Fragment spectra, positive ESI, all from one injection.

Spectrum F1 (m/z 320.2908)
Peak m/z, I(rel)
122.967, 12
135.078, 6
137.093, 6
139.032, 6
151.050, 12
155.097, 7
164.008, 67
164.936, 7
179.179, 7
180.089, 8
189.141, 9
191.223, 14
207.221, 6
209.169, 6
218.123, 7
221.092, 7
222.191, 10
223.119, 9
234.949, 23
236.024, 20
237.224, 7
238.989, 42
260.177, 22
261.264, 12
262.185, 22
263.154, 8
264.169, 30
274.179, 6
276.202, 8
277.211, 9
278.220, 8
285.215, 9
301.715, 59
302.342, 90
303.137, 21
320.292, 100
Ion formula probably C19H39NNaO+. Another ion of the same compound would help confirm this. Much of the strong signal is not assigned to this ion. Retention time: 2104 s.

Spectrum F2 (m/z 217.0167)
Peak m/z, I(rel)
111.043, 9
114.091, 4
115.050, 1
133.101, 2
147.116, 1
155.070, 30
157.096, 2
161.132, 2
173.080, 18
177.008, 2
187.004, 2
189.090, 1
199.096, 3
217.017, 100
By mass alone: 111.043 C6H7O2+. Retention time: 2128 s.

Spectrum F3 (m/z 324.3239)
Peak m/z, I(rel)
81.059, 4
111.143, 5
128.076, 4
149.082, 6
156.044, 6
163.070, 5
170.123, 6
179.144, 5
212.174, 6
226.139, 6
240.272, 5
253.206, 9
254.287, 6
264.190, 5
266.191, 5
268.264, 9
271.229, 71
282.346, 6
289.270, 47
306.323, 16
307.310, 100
Ion formula C21H42NO+; adduct and structure open. A better scan would help confirm this. Much of the strong signal is not assigned to this ion. Retention time: 2155 s.

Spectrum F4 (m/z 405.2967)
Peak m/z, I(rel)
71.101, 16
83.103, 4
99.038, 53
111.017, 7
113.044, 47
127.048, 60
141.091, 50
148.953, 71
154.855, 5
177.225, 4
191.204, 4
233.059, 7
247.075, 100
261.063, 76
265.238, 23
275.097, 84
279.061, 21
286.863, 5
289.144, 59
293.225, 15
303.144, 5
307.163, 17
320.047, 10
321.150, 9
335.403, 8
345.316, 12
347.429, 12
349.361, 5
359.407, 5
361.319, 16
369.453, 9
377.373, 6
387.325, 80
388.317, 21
Ion formula probably C25H41O4+. A better scan would help confirm this. Much of the strong signal is not assigned to this ion. Retention time: 2123 s.

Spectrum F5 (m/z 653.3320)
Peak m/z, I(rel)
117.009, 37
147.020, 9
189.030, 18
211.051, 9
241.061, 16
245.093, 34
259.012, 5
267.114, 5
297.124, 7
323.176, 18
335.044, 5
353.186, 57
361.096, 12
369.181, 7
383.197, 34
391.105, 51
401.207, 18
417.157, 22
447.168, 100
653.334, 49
Ion formula probably C34H55O8P2+. Retention time: 2153 s.
Peak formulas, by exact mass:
147.020 C5H8O3P+
189.030 C7H10O4P+
211.051 C10H12O3P+
241.061 C11H14O4P+
245.093 C11H18O4P+
259.012 C6H13O7P2+
267.114 C14H20O3P+
297.124 C15H22O4P+
323.176 C18H28O3P+
335.044 C12H17O7P2+
353.186 C19H30O4P+
361.096 C15H23O6P2+
369.181 C19H30O5P+
383.197 C20H32O5P+
391.105 C16H25O7P2+
417.157 C19H31O6P2+
447.168 C20H33O7P2+
653.334 C34H55O8P2+ (precursor)

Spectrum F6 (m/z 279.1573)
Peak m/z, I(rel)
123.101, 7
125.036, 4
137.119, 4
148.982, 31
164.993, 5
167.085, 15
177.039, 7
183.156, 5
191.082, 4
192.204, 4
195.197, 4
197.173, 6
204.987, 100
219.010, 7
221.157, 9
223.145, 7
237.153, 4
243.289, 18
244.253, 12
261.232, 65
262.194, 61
Ion formula C16H23O4+; adduct and structure open. A better scan would help confirm this. Much of the strong signal is not assigned to this ion. Retention time: 2159 s.

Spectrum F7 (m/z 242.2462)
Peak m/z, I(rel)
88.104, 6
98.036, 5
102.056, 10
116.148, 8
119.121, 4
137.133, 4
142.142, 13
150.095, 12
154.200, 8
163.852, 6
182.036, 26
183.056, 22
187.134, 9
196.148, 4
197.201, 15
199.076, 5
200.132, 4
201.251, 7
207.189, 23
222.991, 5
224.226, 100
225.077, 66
Ion formula probably C15H32NO+. A better scan would help confirm this. Much of the strong signal is not assigned to this ion. Retention time: 2140 s.

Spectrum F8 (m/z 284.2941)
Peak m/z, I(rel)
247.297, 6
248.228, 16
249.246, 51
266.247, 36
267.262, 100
Ion formula probably C18H38NO+. Much of the strong signal is not assigned to this ion. Retention time: 2133 s.

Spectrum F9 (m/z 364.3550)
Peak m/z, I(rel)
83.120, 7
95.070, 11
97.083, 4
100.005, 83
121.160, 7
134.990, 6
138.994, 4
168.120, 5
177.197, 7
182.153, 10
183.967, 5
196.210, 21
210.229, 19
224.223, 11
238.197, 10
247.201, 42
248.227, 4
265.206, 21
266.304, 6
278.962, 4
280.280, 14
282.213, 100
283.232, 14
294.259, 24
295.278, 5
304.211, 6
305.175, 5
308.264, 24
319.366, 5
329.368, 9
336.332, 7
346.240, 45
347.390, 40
Ion formula probably C24H46NO+. A better scan would help confirm this. Retention time: 2141 s.

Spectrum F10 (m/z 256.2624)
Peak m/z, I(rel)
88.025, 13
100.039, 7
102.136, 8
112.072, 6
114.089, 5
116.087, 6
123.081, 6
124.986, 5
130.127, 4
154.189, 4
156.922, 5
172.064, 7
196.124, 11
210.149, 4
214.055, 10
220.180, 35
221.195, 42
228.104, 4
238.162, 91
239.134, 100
Ion formula probably C16H34NO+. A better scan would help confirm this. Much of the strong signal is not assigned to this ion. Retention time: 2102 s.

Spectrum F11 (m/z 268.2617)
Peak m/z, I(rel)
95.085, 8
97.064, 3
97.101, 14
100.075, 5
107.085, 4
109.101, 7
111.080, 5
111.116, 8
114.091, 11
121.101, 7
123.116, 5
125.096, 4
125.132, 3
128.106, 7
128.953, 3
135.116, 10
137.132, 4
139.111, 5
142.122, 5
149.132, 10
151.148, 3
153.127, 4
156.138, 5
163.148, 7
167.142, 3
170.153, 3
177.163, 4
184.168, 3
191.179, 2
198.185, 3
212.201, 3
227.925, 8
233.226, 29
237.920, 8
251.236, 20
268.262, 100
Probably FA 17:1 amide, C17H33NO, as [M+H]+. Retention time: 2131 s.
Peak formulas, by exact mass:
95.085 C7H11+ loss of C10H23NO
97.064 C6H9O+ loss of C11H25N
97.101 C7H13+ loss of C10H21NO
100.075 C5H10NO+ loss of C12H24
107.085 C8H11+ loss of C9H23NO
109.101 C8H13+ loss of C9H21NO
111.080 C7H11O+ loss of C10H23N
111.116 C8H15+ loss of C9H19NO
114.091 C6H12NO+ loss of C11H22
121.101 C9H13+ loss of C8H21NO
123.116 C9H15+ loss of C8H19NO
125.096 C8H13O+ loss of C9H21N
125.132 C9H17+ loss of C8H17NO
128.106 C7H14NO+ loss of C10H20
135.116 C10H15+ loss of C7H19NO
137.132 C10H17+ loss of C7H17NO
139.111 C9H15O+ loss of C8H19N
142.122 C8H16NO+ loss of C9H18
151.148 C11H19+ loss of C6H15NO
153.127 C10H17O+ loss of C7H17N
156.138 C9H18NO+ loss of C8H16
167.142 C11H19O+ loss of C6H15N
170.153 C10H20NO+ loss of C7H14
184.168 C11H22NO+ loss of C6H12
191.179 C14H23+ loss of C3H11NO
198.185 C12H24NO+ loss of C5H10
212.201 C13H26NO+ loss of C4H8
233.226 C17H29+ loss of H2O + NH3
251.236 C17H31O+ loss of NH3
268.262 C17H34NO+ (precursor)

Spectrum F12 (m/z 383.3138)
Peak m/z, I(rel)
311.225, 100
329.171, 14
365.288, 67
Ion formula C23H43O4+; adduct and structure open. A better scan would help confirm this. Much of the strong signal is not assigned to this ion. Retention time: 2106 s.

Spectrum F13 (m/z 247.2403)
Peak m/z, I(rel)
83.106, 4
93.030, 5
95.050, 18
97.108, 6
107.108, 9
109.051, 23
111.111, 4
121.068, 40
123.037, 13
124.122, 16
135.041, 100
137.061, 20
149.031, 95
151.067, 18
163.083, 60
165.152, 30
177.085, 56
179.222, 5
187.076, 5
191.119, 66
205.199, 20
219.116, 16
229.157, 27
Ion formula C18H31+; adduct and structure open. A better scan would help confirm this. Much of the strong signal is not assigned to this ion. Retention time: 2150 s.

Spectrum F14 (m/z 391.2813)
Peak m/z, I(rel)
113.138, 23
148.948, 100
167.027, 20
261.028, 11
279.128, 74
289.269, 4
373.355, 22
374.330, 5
Ion formula probably C24H39O4+. A better scan would help confirm this. Much of the strong signal is not assigned to this ion. Retention time: 2136 s.

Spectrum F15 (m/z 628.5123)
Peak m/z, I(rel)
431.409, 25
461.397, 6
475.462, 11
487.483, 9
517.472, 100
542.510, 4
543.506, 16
Reads as inorganic or metal-containing ion. A better scan would help confirm this. Retention time: 2107 s.

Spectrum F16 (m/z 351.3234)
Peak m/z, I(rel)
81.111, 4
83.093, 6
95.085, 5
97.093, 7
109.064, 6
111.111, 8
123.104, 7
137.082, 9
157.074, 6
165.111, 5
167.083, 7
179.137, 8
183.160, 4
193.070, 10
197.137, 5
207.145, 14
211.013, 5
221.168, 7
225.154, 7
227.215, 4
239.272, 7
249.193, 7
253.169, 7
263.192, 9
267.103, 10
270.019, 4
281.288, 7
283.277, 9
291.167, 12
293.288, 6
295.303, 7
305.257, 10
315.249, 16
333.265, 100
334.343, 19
By mass alone: 137.082 C6H9N4+, 95.085 C7H11+. Retention time: 2157 s.

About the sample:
Source: Homo sapiens
Mass spectrometer: LTQ Orbitrap Velos
This injection: time: 18 hours; treatment: icMERS-CoV infection; material: Calu-3 2B4 cells; method: lipidomics, positive mode
Dataset: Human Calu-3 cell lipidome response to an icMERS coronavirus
